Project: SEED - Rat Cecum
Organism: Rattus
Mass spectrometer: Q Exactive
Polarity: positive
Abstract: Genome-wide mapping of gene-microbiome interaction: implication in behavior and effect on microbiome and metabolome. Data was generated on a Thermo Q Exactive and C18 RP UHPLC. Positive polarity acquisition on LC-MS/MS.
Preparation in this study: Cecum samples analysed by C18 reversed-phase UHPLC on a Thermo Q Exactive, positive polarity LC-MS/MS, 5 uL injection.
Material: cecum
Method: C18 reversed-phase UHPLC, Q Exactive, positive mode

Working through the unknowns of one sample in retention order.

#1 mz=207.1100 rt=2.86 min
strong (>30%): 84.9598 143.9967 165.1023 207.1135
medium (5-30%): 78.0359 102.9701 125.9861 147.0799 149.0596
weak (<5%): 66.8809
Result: Tentative composition C9H16N2NaO2+. This ion alone may not settle the call. Much of the strong signal is not assigned to this ion.

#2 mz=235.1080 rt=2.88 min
strong (>30%): 191.0813 [C10H11N2O2+] 217.0971 [C12H13N2O2+] 235.1078 [C12H15N2O3+ (precursor)]
medium (5-30%): 147.0917 [C9H11N2+] 189.1022 [C11H13N2O+] 218.1007
Result: [M+H]+ of C12H14N2O3; best candidate, uncertain: 4-(2-hydroxyethyl)-6,7-dimethyl-1H-quinoxaline-2,3-dione, Cc1cc2[nH]c(=O)c(=O)n(CCO)c2cc1C.
Possible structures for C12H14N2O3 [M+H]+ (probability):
4-(2-hydroxyethyl)-6,7-dimethyl-1H-quinoxaline-2,3-dione, Cc1cc2[nH]c(=O)c(=O)n(CCO)c2cc1C 0.56
other 0.44

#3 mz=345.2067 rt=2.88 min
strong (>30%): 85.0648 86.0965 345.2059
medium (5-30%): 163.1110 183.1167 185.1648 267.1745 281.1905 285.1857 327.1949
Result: Losses from the precursor: C2H4O2 to 285.1857, CH2O2 + H2O to 281.1905. Small ions: 86.0965 C5H12N+, 85.0648 C5H9O+. No confident formula. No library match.

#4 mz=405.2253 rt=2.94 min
strong (>30%): 405.2246 [C21H34NaO6+ (precursor)]
medium (5-30%): 387.2137 [C21H32NaO5+]
weak (<5%): 388.2179
Result: Ion C21H34NaO6+, likely [M+Na]+ of C21H34O6; structure open.
Possible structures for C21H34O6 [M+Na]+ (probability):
Sarcostin, CC(O)C1(O)CCC2(O)C3(O)CC=C4CC(O)CCC4(C)C3CC(O)C12C 0.16
CC(O)C1(O)CCC2(O)C3CC=C4CC(O)CCC4(C)C3C(O)C2(O)C1C 0.03
other 0.81

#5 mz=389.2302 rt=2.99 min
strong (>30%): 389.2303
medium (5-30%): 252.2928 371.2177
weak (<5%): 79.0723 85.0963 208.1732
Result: Ion C21H34NaO5+, likely [M+Na]+ of C21H34O5; structure open.

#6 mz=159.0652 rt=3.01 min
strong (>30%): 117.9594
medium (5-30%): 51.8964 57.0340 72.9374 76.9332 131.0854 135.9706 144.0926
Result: Tentative composition C7H11O4+. A better scan would help confirm this.

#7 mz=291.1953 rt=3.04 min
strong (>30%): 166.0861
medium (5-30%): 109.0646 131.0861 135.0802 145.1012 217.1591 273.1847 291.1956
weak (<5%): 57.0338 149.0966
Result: Tentative composition C18H27O3+. Much of the strong signal is not assigned to this ion.

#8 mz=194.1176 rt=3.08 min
strong (>30%): 135.0440 [C8H7O2+] 194.1175 [C11H16NO2+ (precursor)]
medium (5-30%): 58.0656 [C3H8N+] 71.9522 111.9683 112.9785 130.9891
weak (<5%): 107.0491 [C7H7O+] 136.0475
Result: Ion C11H16NO2+, likely [M]+ of C11H16NO2; structure open.
Possible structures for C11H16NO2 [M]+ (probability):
(4-carboxyphenyl)methyl-trimethylazanium, C[N+](C)(C)Cc1ccc(C(=O)O)cc1 0.48
(3-carboxyphenyl)methyl-trimethylazanium, C[N+](C)(C)Cc1cccc(C(=O)O)c1 0.03
other 0.49
